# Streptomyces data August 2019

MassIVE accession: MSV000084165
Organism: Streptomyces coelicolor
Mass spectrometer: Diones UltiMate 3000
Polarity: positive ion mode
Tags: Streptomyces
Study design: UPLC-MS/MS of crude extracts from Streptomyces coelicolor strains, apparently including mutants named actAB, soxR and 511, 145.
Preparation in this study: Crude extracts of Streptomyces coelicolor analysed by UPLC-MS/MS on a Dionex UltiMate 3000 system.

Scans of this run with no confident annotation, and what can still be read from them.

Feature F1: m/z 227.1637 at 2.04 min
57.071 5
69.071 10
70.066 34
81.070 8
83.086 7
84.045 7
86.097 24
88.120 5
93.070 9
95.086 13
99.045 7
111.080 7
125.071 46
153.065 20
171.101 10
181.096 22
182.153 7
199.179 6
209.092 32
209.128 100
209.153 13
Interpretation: Precursor loses H2O to 209.153. Fragments with one fitting formula: 95.086 C7H11+, 93.070 C7H9+, 83.086 C6H11+, 81.070 C6H9+, 69.071 C5H9+. Formula: undetermined. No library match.

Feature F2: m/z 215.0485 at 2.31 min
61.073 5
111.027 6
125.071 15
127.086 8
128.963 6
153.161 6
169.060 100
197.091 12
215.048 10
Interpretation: Fragment formulas: 169.060 C7H9N2O3+, 125.071 C6H9N2O+. Best ion formula, uncertain: C8H11N2O3S+.

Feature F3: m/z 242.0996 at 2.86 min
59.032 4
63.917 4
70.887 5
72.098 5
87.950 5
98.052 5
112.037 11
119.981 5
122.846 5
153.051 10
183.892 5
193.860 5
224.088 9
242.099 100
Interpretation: Precursor loses H2O to 224.088. Fragment formulas: 224.088 C9H15NNaO4+, 153.051 C6H10NaO3+, 112.037 C3H7NNaO2+. [M+Na]+ of C9H17NO5: pantothenic acid, CC(C)(CO)C(O)C(=O)NCCC(=O)O, or an isomer much like it.

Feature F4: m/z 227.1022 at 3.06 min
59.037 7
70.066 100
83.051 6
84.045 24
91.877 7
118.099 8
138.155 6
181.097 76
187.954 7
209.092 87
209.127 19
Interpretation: Precursor loses H2O to 209.092, CH2O2 to 181.097. Fragment formulas: 209.092 C10H13N2O3+, 181.097 C9H13N2O2+, 84.045 C4H6NO+, 70.066 C4H8N+. [M+H]+ of C10H14N2O4; a weak lead is Cyclo(Pro-Glu), O=C(O)CCC1NC(=O)C2CCCN2C1=O or something close to it. Class: Carboxylic acids and derivatives.
Chance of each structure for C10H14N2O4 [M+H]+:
  0.58 Cyclo(Pro-Glu), O=C(O)CCC1NC(=O)C2CCCN2C1=O
  0.05 CC(C(=O)O)N1CC(=O)N2CCCC2C1=O
  0.03 O=C(O)CCN1CC(=O)N2CCCC2C1=O
  0.34 other

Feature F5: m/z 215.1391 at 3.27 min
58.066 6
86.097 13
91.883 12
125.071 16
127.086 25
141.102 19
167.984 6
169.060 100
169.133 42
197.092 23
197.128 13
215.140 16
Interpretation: Precursor loses H2O to 197.128, CH2O2 to 169.133, C5H7NO3 to 86.097. Peaks explained: 169.133 C9H17N2O+, 141.102 C7H13N2O+, 127.086 C6H11N2O+. Best ion formula, uncertain: C10H19N2O3+.

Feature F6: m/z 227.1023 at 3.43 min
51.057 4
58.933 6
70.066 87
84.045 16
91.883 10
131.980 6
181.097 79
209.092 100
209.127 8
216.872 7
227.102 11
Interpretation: Precursor loses H2O to 209.092, CH2O2 to 181.097. Main product ions: 209.092 C10H13N2O3+, 181.097 C9H13N2O2+, 70.066 C4H8N+. [M+H]+ of C10H14N2O4; a weak lead is Cyclo(Pro-Glu), O=C(O)CCC1NC(=O)C2CCCN2C1=O or something close to it. Class: Carboxylic acids and derivatives.
Chance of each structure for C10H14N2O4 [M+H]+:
  0.57 Cyclo(Pro-Glu), O=C(O)CCC1NC(=O)C2CCCN2C1=O
  0.05 CC(C(=O)O)N1CC(=O)N2CCCC2C1=O
  0.03 O=C(O)CCN1CC(=O)N2CCCC2C1=O
  0.35 other

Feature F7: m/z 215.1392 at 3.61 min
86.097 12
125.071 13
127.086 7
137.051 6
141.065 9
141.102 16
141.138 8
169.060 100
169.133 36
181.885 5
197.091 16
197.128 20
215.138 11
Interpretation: Precursor loses H2O to 197.128, CH2O2 to 169.133, C5H7NO3 to 86.097. Best ion formula, uncertain: C10H19N2O3+.

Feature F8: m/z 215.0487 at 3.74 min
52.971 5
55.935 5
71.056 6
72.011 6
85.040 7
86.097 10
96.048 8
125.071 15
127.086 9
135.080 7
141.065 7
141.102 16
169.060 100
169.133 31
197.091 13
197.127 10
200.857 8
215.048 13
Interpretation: Best ion formula, uncertain: C8H11N2O3S+. This spectrum alone may not be enough to confirm it.

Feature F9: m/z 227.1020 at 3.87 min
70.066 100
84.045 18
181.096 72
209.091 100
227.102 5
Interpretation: Precursor loses H2O to 209.091, CH2O2 to 181.096. Assigned ions: 209.091 C10H13N2O3+, 181.096 C9H13N2O2+, 70.066 C4H8N+. [M+H]+ of C10H14N2O4; a weak lead is Cyclo(Pro-Glu), O=C(O)CCC1NC(=O)C2CCCN2C1=O or something close to it. Class: Carboxylic acids and derivatives.
Chance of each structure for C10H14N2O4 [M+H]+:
  0.59 Cyclo(Pro-Glu), O=C(O)CCC1NC(=O)C2CCCN2C1=O
  0.04 PyroGlu-Pro, O=C1CCC(C(=O)N2CCCC2C(=O)O)N1
  0.03 O=C(O)C1CCC(=O)N1C(=O)C1CCCN1
  0.34 other

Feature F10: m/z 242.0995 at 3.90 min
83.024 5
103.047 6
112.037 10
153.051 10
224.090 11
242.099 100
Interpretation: Precursor loses H2O to 224.090. Main product ions: 224.090 C9H15NNaO4+, 153.051 C6H10NaO3+. [M+Na]+ of C9H17NO5; a weak lead is pantothenic acid, CC(C)(CO)C(O)C(=O)NCCC(=O)O or something close to it. Class: Organooxygen compounds.
Chance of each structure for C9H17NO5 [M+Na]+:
  0.32 pantothenic acid, CC(C)(CO)C(O)C(=O)NCCC(=O)O
  0.68 other

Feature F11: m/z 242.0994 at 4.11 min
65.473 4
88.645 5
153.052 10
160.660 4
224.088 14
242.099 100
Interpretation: Precursor loses H2O to 224.088. [M+Na]+ of C9H17NO5; a weak lead is pantothenic acid, CC(C)(CO)C(O)C(=O)NCCC(=O)O or something close to it. This scan alone may not settle the call.
Chance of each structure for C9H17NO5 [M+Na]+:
  0.29 pantothenic acid, CC(C)(CO)C(O)C(=O)NCCC(=O)O
  0.71 other

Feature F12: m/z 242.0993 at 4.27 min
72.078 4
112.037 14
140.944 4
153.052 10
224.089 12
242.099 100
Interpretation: Precursor loses H2O to 224.089. Fragments: 224.089 C9H15NNaO4+, 153.052 C6H10NaO3+, 112.037 C3H7NNaO2+. [M+Na]+ of C9H17NO5; a weak lead is pantothenic acid, CC(C)(CO)C(O)C(=O)NCCC(=O)O or something close to it. Class: Organooxygen compounds.
Chance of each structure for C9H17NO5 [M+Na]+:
  0.32 pantothenic acid, CC(C)(CO)C(O)C(=O)NCCC(=O)O
  0.68 other

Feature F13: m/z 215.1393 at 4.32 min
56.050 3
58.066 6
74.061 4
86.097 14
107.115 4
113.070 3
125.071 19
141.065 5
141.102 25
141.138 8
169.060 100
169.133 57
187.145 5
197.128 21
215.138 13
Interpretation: Precursor loses H2O to 197.128, CH2O2 to 169.133, C5H7NO3 to 86.097. Assigned ions: 197.128 C10H17N2O2+, 169.133 C9H17N2O+, 141.138 C8H17N2+, 141.102 C7H13N2O+, 125.071 C6H9N2O+, 86.097 C5H12N+. Best ion formula, uncertain: C10H19N2O3+.
Chance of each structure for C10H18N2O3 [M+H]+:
  0.14 CC(C)CC1NC(=O)C(C(C)O)NC1=O
  0.03 3-butan-2-yl-6-(1-hydroxyethyl)piperazine-2,5-dione, CCC(C)C1NC(=O)C(C(C)O)NC1=O (in silico)
  0.83 other

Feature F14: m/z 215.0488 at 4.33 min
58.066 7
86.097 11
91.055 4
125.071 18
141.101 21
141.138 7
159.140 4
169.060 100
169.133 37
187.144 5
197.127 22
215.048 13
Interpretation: Fragments with one fitting formula: 58.066 C3H8N+. Formula: undetermined. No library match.

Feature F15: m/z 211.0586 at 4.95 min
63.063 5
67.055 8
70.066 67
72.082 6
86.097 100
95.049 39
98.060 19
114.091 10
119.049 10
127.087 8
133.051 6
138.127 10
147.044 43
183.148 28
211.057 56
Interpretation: Fragments with one fitting formula: 67.055 C5H7+. Formula: undetermined. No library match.

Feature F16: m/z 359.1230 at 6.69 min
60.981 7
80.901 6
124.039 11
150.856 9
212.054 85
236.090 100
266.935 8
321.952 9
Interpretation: Peaks explained: 236.090 C12H14NO4+, 212.054 C9H10NO5+. Best ion formula, uncertain: C18H19N2O6+.

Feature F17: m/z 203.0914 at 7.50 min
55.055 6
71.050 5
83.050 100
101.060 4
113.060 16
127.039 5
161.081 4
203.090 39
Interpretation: Fragment formulas: 113.060 C6H9O2+, 83.050 C5H7O+. Ion C9H15O5+, likely [M+H]+ of C9H14O5; structure open. Class: Carboxylic acids and derivatives.
Chance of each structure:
  0.11 CC(=O)OCC12COC(C)(OC1)OC2 as [M+H]+
  0.11 [3-(acetyloxymethyl)oxetan-3-yl]methyl acetate, CC(=O)OCC1(COC(C)=O)COC1 as [M+H]+
  0.10 CC(=O)OCC(CO)(CO)COC(C)=O as [M+H-H2O]+
  0.68 other

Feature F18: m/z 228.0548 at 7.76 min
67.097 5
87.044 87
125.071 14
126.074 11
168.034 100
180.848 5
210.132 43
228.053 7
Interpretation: Precursor loses C2H4O2 to 168.034. Fragments: 168.034 C6H12Cl2N+, 87.044 C4H7O2+. [M+H]+ of C8H15Cl2NO2; best candidate, uncertain: 2-[bis(2-chloroethyl)amino]ethyl acetate, CC(=O)OCCN(CCCl)CCCl. Class: Organonitrogen compounds.
Chance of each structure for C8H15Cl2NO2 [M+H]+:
  0.68 2-[bis(2-chloroethyl)amino]ethyl acetate, CC(=O)OCCN(CCCl)CCCl
  0.32 other

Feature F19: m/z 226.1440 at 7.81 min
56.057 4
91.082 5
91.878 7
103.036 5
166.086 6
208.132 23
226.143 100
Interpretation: Precursor loses H2O to 208.132. Peaks explained: 208.132 C12H18NO2+, 166.086 C9H12NO2+. Ion C12H20NO3+, likely [M+H]+ of C12H19NO3; structure open.
Chance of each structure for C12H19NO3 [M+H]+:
  0.16 Metiprenaline, COc1cc(C(O)CNC(C)C)ccc1O
  0.84 other
